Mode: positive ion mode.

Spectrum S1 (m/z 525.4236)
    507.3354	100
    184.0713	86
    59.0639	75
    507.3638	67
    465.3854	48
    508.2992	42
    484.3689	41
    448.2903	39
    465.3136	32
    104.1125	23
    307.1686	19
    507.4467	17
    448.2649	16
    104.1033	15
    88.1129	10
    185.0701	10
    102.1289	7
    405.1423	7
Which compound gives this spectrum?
By mass alone: 102.1289 C6H16N+, 88.1129 C5H14N+. tR 267 s.

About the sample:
Organism or sample type: Mus musculus
Material: liver
Genotype: wild type
Method: QTOF positive mode
Medium: high fat diet for 10 weeks
Study: Metabolomics Workbench ST000683 - GNPS - Untargeted Lipidomics for hepatic lipid profile wild type versus knockout
MassIVE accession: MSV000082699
